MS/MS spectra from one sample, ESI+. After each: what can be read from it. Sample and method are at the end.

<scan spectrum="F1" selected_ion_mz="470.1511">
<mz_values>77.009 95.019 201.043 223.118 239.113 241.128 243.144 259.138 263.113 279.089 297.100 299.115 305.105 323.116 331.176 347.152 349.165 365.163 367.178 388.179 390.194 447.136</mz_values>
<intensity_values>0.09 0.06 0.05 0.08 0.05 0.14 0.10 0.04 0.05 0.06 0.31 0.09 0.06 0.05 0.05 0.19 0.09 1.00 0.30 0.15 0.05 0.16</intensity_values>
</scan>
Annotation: Tentative formulas, best first: C16H35NNaO7P2S+ 0.65. Top candidate: [M+Na]+ of C16H35NO7P2S. Under C16H35NNaO7P2S+: peaks explained: 390.194 C16H35NNaO4P2+, 388.179 C16H33NNaO4P2+. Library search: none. Collision energy 27.5.

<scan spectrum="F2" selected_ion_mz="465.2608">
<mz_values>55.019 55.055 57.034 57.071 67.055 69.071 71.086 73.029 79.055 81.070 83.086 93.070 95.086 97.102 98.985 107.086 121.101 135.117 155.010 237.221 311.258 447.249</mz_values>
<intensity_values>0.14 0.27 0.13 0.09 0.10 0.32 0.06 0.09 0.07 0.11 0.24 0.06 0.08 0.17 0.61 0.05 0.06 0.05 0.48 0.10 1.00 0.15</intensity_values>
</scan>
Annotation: Likely the lipid LPG 16:1 (C22H43O9P, [M+H-H2O]+). Collision energy 27.5.
Peak assignments: m/z 447.249 C22H40O7P+ (loss of H2O); m/z 311.258 C19H35O3+ (loss of C3H7O5P); m/z 237.221 C16H29O+; m/z 155.010 C3H8O5P+; m/z 135.117 C10H15+; m/z 121.101 C9H13+; m/z 107.086 C8H11+; m/z 98.985 H4O4P+; m/z 97.102 C7H13+; m/z 95.086 C7H11+; m/z 93.070 C7H9+; m/z 83.086 C6H11+; m/z 81.070 C6H9+; m/z 79.055 C6H7+; m/z 73.029 C3H5O2+; m/z 71.086 C5H11+; m/z 69.071 C5H9+; m/z 67.055 C5H7+; m/z 57.071 C4H9+; m/z 57.034 C3H5O+; m/z 55.055 C4H7+; m/z 55.019 C3H3O+

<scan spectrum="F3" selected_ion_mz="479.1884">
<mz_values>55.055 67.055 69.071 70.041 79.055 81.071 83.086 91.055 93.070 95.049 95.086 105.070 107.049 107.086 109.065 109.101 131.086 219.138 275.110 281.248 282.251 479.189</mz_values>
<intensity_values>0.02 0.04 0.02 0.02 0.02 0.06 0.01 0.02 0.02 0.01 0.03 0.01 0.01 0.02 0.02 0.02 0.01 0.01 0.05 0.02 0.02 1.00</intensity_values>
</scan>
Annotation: Ion C22H32NaO10+, likely [M+Na]+ of C22H32O10; structure open. Collision energy 27.5.
Peak assignments: m/z 479.189 C22H32NaO10+ precursor; m/z 275.110 C10H20NaO7+; m/z 219.138 C14H19O2+; m/z 131.086 C10H11+; m/z 109.101 C8H13+; m/z 109.065 C7H9O+; m/z 107.086 C8H11+; m/z 107.049 C7H7O+; m/z 105.070 C8H9+; m/z 95.086 C7H11+; m/z 95.049 C6H7O+; m/z 93.070 C7H9+; m/z 91.055 C7H7+; m/z 83.086 C6H11+; m/z 81.071 C6H9+; m/z 79.055 C6H7+; m/z 69.071 C5H9+; m/z 67.055 C5H7+; m/z 55.055 C4H7+

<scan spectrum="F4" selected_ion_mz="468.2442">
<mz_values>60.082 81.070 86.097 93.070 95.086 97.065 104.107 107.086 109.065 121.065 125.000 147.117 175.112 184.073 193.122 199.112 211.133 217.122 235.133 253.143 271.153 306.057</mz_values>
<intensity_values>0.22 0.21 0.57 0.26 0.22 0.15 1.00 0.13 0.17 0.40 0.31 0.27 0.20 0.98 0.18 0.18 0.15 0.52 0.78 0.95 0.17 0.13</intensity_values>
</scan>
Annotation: By mass alone: 147.117 C11H15+, 121.065 C8H9O+, 109.065 C7H9O+, 107.086 C8H11+, 104.107 C5H14NO+, 97.065 C6H9O+, 95.086 C7H11+, 93.070 C7H9+, 86.097 C5H12N+. No confident formula. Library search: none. Collision energy 27.5.

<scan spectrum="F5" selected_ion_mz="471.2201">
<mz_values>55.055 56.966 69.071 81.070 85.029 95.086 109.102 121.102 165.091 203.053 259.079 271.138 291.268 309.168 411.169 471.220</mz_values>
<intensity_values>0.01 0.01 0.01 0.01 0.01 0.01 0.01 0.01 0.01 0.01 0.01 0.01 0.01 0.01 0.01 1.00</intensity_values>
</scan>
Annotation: Tentative composition C21H36NaO10+. Collision energy 27.5.
Peak assignments: m/z 471.220 C21H36NaO10+ precursor; m/z 309.168 C15H26NaO5+ (loss of C6H10O5); m/z 271.138 C10H23O8+; m/z 259.079 C9H16NaO7+; m/z 203.053 C6H12NaO6+; m/z 165.091 C10H13O2+; m/z 121.102 C9H13+; m/z 109.102 C8H13+; m/z 95.086 C7H11+; m/z 85.029 C4H5O2+; m/z 81.070 C6H9+; m/z 69.071 C5H9+; m/z 55.055 C4H7+

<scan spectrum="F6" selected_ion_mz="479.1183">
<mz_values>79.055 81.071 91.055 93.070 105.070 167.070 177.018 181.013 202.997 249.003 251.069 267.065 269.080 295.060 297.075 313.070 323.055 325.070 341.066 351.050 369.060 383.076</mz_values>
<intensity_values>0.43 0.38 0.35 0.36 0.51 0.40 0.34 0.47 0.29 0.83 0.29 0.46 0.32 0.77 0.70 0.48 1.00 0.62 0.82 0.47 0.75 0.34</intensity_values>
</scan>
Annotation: Tentative composition C22H23O12+. Collision energy 27.5.
Peak assignments: m/z 383.076 C20H15O8+ (loss of C2H8O4); m/z 369.060 C19H13O8+ (loss of C3H10O4); m/z 351.050 C19H11O7+ (loss of C3H12O5); m/z 341.066 C18H13O7+ (loss of C4H10O5); m/z 325.070 C18H13O6+ (loss of C4H10O6); m/z 313.070 C17H13O6+ (loss of C5H10O6); m/z 297.075 C17H13O5+ (loss of C5H10O7); m/z 295.060 C17H11O5+ (loss of C5H12O7); m/z 267.065 C16H11O4+; m/z 251.069 C16H11O3+; m/z 181.013 C8H5O5+; m/z 177.018 C9H5O4+; m/z 167.070 C9H11O3+; m/z 105.070 C8H9+; m/z 93.070 C7H9+; m/z 91.055 C7H7+; m/z 81.071 C6H9+; m/z 79.055 C6H7+

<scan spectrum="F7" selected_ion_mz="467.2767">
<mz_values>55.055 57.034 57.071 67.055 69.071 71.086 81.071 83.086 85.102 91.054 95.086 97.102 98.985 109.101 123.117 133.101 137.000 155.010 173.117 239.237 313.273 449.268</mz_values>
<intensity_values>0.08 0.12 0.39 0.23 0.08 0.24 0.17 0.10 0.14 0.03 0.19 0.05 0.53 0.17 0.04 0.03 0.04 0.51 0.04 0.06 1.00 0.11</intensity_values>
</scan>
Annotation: Tentative composition C22H44O8P+. Class: Glycerophospholipids. Collision energy 27.5.
Peak assignments: m/z 449.268 C22H42O7P+ (loss of H2O); m/z 313.273 C19H37O3+ (loss of C3H7O5P); m/z 239.237 C16H31O+; m/z 173.117 C9H17O3+; m/z 155.010 C3H8O5P+; m/z 123.117 C9H15+; m/z 109.101 C8H13+; m/z 98.985 H4O4P+; m/z 97.102 C7H13+; m/z 95.086 C7H11+; m/z 85.102 C6H13+; m/z 83.086 C6H11+; m/z 81.071 C6H9+; m/z 71.086 C5H11+; m/z 69.071 C5H9+; m/z 67.055 C5H7+; m/z 57.071 C4H9+; m/z 57.034 C3H5O+; m/z 55.055 C4H7+

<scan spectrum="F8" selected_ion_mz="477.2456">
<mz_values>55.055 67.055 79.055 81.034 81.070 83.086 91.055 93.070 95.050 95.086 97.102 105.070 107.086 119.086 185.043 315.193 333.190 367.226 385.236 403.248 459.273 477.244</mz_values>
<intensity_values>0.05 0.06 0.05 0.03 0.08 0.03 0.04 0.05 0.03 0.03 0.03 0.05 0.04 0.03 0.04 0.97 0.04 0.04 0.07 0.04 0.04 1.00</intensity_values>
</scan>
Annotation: Neutral losses: C6H10O5 to 315.193. By mass alone: 105.070 C8H9+, 93.070 C7H9+. No confident formula. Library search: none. Collision energy 27.5.

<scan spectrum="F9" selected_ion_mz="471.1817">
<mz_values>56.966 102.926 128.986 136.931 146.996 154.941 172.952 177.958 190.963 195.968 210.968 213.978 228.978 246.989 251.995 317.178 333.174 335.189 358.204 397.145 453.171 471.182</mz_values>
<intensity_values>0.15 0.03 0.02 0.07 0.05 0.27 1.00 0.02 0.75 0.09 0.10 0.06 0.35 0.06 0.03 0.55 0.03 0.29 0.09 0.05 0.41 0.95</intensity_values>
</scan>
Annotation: Probably not a sample metabolite as such: iron adduct ion, FeC17H39N2O7S+. Collision energy 27.5.

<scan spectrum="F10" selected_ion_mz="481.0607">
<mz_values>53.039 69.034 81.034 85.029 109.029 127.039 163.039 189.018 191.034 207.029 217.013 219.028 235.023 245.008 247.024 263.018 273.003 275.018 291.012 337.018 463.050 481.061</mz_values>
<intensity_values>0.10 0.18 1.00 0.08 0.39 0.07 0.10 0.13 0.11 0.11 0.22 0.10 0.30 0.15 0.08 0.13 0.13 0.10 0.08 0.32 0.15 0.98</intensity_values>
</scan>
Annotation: Ion C20H17O14+, likely [M+H]+ of C20H16O14; structure open. Class: Tannins. Collision energy 27.5.
Peak assignments: m/z 481.061 C20H17O14+ precursor; m/z 463.050 C20H15O13+ (loss of H2O); m/z 337.018 C14H9O10+ (loss of C6H8O4); m/z 263.018 C12H7O7+; m/z 247.024 C12H7O6+; m/z 235.023 C11H7O6+; m/z 219.028 C11H7O5+; m/z 207.029 C10H7O5+; m/z 191.034 C10H7O4+; m/z 163.039 C9H7O3+; m/z 127.039 C6H7O3+; m/z 109.029 C6H5O2+; m/z 85.029 C4H5O2+; m/z 81.034 C5H5O+; m/z 69.034 C4H5O+; m/z 53.039 C4H5+

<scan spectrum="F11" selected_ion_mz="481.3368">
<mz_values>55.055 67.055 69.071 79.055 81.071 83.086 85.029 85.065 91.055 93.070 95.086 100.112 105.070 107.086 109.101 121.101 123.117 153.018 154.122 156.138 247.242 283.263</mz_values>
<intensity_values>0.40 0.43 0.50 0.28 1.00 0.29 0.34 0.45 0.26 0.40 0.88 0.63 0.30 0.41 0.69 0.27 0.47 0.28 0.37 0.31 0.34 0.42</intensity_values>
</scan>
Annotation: Ion C24H49O9+, likely [M+H]+ of C24H48O9; structure open. Class: Fatty Acyls. Collision energy 27.5.
Peak assignments: m/z 283.263 C18H35O2+ (loss of C6H14O7); m/z 247.242 C18H31+; m/z 153.018 C7H5O4+; m/z 123.117 C9H15+; m/z 121.101 C9H13+; m/z 109.101 C8H13+; m/z 107.086 C8H11+; m/z 105.070 C8H9+; m/z 95.086 C7H11+; m/z 93.070 C7H9+; m/z 91.055 C7H7+; m/z 85.065 C5H9O+; m/z 85.029 C4H5O2+; m/z 83.086 C6H11+; m/z 81.071 C6H9+; m/z 79.055 C6H7+; m/z 69.071 C5H9+; m/z 67.055 C5H7+; m/z 55.055 C4H7+

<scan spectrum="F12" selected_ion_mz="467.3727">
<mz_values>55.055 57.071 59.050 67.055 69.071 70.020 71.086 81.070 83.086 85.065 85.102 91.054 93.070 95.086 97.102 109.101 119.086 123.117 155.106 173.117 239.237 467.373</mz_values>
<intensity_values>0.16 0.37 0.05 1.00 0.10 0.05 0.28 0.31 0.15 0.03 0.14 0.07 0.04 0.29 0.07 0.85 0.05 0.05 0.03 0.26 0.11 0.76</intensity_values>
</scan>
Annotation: Tentative composition C28H51O5+. Collision energy 27.5.
Peak assignments: m/z 467.373 C28H51O5+ precursor; m/z 239.237 C16H31O+; m/z 173.117 C9H17O3+; m/z 123.117 C9H15+; m/z 119.086 C9H11+; m/z 109.101 C8H13+; m/z 97.102 C7H13+; m/z 95.086 C7H11+; m/z 93.070 C7H9+; m/z 91.054 C7H7+; m/z 85.102 C6H13+; m/z 83.086 C6H11+; m/z 81.070 C6H9+; m/z 71.086 C5H11+; m/z 69.071 C5H9+; m/z 67.055 C5H7+; m/z 59.050 C3H7O+; m/z 57.071 C4H9+; m/z 55.055 C4H7+

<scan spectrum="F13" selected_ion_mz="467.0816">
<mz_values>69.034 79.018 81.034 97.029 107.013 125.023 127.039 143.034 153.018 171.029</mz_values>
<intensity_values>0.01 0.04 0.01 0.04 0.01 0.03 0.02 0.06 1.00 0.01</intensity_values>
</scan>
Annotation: Tentatively O=C(OCC1OC(OC(=O)c2cc(O)c(O)c(O)c2)C(O)C(O)C1O)c1cc(O)c(O)c(O)c1 or a related isomer (C20H20O14, [M+H-H2O]+). Class: Benzene and substituted derivatives. Collision energy 27.5.
Possible structures for C20H20O14 [M+H-H2O]+ (probability): 0.10 Hamamelitannin, O=C(OCC1OC(O)C(O)(COC(=O)c2cc(O)c(O)c(O)c2)C1O)c1cc(O)c(O)c(O)c1; 0.09 O=C(OCC1OC(O)C(OC(=O)c2cc(O)c(O)c(O)c2)C(O)C1O)c1cc(O)c(O)c(O)c1; 0.08 O=C(OCC1OC(OC(=O)c2cc(O)c(O)c(O)c2)C(O)C(O)C1O)c1cc(O)c(O)c(O)c1; 0.06 O=CC(O)C(O)C(OC(=O)c1cc(O)c(O)c(O)c1)C(O)COC(=O)c1cc(O)c(O)c(O)c1; 0.04 O=C(OCC1OC(O)C(O)C(OC(=O)c2cc(O)c(O)c(O)c2)C1O)c1cc(O)c(O)c(O)c1; 0.63 not listed
Peak assignments: m/z 153.018 C7H5O4+; m/z 143.034 C6H7O4+

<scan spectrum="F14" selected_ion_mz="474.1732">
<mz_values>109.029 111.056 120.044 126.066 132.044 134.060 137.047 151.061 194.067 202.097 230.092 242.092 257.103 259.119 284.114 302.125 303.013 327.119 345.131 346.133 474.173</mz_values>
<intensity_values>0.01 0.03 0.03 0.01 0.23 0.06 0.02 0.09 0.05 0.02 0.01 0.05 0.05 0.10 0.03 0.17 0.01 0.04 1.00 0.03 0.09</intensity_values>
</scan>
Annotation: [M+H]+ of C20H23N7O7, probably Folinic acid, Nc1nc(=O)c2c([nH]1)NCC(CNc1ccc(C(=O)NC(CCC(=O)O)C(=O)O)cc1)N2C=O. Collision energy 27.5.
Possible structures for C20H23N7O7 [M+H]+ (probability): 0.71 Folinic acid, Nc1nc(=O)c2c([nH]1)NCC(CNc1ccc(C(=O)NC(CCC(=O)O)C(=O)O)cc1)N2C=O; 0.29 not listed
Peak assignments: m/z 474.173 C20H24N7O7+ precursor; m/z 345.131 C15H17N6O4+ (loss of C5H7NO3); m/z 302.125 C14H16N5O3+ (loss of C6H8N2O4); m/z 259.119 C13H15N4O2+; m/z 257.103 C13H13N4O2+; m/z 242.092 C13H12N3O2+; m/z 194.067 C7H8N5O2+; m/z 151.061 C6H7N4O+; m/z 134.060 C8H8NO+; m/z 132.044 C8H6NO+

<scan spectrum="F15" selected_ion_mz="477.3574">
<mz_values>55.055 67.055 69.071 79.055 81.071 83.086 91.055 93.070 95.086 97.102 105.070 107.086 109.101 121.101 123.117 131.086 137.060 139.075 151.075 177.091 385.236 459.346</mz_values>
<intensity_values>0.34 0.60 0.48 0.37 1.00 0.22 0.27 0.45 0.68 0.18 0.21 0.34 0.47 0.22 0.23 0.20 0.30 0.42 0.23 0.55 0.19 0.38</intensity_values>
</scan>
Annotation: Ion C29H49O5+, likely [M+H]+ of C29H48O5; structure open. Class: Prenol lipids. Collision energy 27.5.
Possible structures for C29H48O5 [M+H]+ (probability): 0.10 CC1=C(C)C(=O)C(CCC(C)(O)CCCC(C)CCCC(C)CCCC(C)C(=O)O)=C(C)C1=O; 0.90 not listed
Peak assignments: m/z 459.346 C29H47O4+ (loss of H2O); m/z 177.091 C11H13O2+; m/z 151.075 C9H11O2+; m/z 139.075 C8H11O2+; m/z 137.060 C8H9O2+; m/z 131.086 C10H11+; m/z 123.117 C9H15+; m/z 121.101 C9H13+; m/z 109.101 C8H13+; m/z 107.086 C8H11+; m/z 105.070 C8H9+; m/z 97.102 C7H13+; m/z 95.086 C7H11+; m/z 93.070 C7H9+; m/z 91.055 C7H7+; m/z 83.086 C6H11+; m/z 81.071 C6H9+; m/z 79.055 C6H7+; m/z 69.071 C5H9+; m/z 67.055 C5H7+; m/z 55.055 C4H7+

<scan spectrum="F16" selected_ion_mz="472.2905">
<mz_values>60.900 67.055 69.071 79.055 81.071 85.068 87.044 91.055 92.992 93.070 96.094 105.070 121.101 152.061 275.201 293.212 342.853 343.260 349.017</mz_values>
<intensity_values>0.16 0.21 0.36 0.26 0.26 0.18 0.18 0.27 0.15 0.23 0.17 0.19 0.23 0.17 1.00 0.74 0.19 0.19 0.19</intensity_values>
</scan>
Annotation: By mass alone: 121.101 C9H13+, 105.070 C8H9+, 93.070 C7H9+, 91.055 C7H7+, 87.044 C4H7O2+, 79.055 C6H7+. No confident formula. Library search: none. Collision energy 27.5.

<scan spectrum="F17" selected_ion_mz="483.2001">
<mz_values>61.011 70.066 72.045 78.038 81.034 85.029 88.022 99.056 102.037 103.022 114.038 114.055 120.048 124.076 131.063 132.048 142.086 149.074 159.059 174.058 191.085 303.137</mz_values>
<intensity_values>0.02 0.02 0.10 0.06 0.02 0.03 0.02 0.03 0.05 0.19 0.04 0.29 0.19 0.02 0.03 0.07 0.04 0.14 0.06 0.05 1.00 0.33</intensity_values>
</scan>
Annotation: Neutral losses: C6H12O6 to 303.137. By mass alone: 114.055 C5H8NO2+. Tentative formulas, best first: C19H35N2O10S+ 0.08. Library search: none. Collision energy 27.5.

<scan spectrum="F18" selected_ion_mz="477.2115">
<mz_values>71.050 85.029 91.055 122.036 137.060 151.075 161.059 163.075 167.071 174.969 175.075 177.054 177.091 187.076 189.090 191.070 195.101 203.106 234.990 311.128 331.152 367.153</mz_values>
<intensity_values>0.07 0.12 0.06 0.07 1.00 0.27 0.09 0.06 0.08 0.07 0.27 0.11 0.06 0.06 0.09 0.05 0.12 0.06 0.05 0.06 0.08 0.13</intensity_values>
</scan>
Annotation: Ion C25H33O9+, likely [M+H]+ of C25H32O9; structure open. Collision energy 27.5.
Peak assignments: m/z 367.153 C22H23O5+ (loss of C3H10O4); m/z 311.128 C19H19O4+ (loss of C6H14O5); m/z 203.106 C13H15O2+; m/z 195.101 C11H15O3+; m/z 191.070 C11H11O3+; m/z 189.090 C12H13O2+; m/z 187.076 C12H11O2+; m/z 177.091 C11H13O2+; m/z 177.054 C10H9O3+; m/z 175.075 C11H11O2+; m/z 167.071 C9H11O3+; m/z 163.075 C10H11O2+; m/z 161.059 C10H9O2+; m/z 151.075 C9H11O2+; m/z 137.060 C8H9O2+; m/z 91.055 C7H7+; m/z 85.029 C4H5O2+; m/z 71.050 C4H7O+

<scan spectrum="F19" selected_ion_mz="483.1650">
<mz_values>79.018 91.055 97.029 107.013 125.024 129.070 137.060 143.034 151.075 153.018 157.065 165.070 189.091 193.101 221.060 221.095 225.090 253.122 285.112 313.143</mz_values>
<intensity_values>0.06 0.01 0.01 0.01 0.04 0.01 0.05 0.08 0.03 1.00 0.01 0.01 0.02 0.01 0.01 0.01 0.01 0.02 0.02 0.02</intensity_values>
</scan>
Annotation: Tentative composition C26H27O9+. Collision energy 27.5.
Peak assignments: m/z 153.018 C7H5O4+; m/z 143.034 C6H7O4+; m/z 137.060 C8H9O2+; m/z 79.018 C5H3O+

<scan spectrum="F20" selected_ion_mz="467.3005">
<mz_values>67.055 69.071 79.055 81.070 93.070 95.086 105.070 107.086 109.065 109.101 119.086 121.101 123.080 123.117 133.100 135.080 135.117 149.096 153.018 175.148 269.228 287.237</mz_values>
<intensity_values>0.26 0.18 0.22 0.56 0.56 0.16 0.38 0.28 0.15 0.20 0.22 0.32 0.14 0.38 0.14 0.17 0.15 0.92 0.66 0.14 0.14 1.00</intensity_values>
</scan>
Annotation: Ion C26H43O7+, likely [M+H]+ of C26H42O7; structure open. Collision energy 27.5.
Possible structures (probability): 0.39 Virescenoside Q, C=CC1(C)CCC2C(=CCC3C(C)(COC4OC(CO)C(O)C(O)C4O)C(O)CCC23C)C1 as [M+H]+; 0.16 C=C1CCC2C(C)(COC3OC(CO)C(O)C(O)C3O)CCCC2(C)C1CCC(=CCO)CO as [M+H-H2O]+; 0.45 not listed
Peak assignments: m/z 287.237 C20H31O+ (loss of C6H12O6); m/z 175.148 C13H19+; m/z 153.018 C7H5O4+; m/z 149.096 C10H13O+; m/z 135.117 C10H15+; m/z 135.080 C9H11O+; m/z 133.100 C10H13+; m/z 123.117 C9H15+; m/z 123.080 C8H11O+; m/z 121.101 C9H13+; m/z 119.086 C9H11+; m/z 109.101 C8H13+; m/z 109.065 C7H9O+; m/z 107.086 C8H11+; m/z 105.070 C8H9+; m/z 95.086 C7H11+; m/z 93.070 C7H9+; m/z 81.070 C6H9+; m/z 79.055 C6H7+; m/z 69.071 C5H9+; m/z 67.055 C5H7+

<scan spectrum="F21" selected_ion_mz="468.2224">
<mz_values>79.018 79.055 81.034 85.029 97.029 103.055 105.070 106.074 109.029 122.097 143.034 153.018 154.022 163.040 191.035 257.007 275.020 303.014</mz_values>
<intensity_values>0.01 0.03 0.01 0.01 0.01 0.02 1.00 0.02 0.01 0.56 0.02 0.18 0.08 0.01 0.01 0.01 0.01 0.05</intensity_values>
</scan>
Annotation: By mass alone: 122.097 C8H12N+, 105.070 C8H9+. No confident formula. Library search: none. Collision energy 27.5.

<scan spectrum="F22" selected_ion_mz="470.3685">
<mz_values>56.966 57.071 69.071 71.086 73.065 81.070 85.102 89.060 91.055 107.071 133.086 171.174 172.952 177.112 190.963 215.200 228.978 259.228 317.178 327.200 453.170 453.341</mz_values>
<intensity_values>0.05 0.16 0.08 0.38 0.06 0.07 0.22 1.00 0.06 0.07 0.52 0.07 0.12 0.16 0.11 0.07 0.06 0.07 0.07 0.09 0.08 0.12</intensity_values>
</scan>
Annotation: Tentatively CCCCCCCCCOCCOCCOCCOCCOCCOCCOCCO or a related isomer (C23H48O8, [M+NH4]+). Class: Organooxygen compounds. Collision energy 27.5.
Possible structures for C23H48O8 [M+NH4]+ (probability): 0.39 CCCCCCCCCOCCOCCOCCOCCOCCOCCOCCO; 0.61 not listed
Peak assignments: m/z 453.341 C23H49O8+ (loss of NH3); m/z 327.200 C14H31O8+ (loss of C9H21N); m/z 215.200 C13H27O2+; m/z 177.112 C8H17O4+; m/z 171.174 C11H23O+; m/z 133.086 C6H13O3+; m/z 107.071 C4H11O3+; m/z 91.055 C7H7+; m/z 89.060 C4H9O2+; m/z 85.102 C6H13+; m/z 81.070 C6H9+; m/z 73.065 C4H9O+; m/z 71.086 C5H11+; m/z 69.071 C5H9+; m/z 57.071 C4H9+
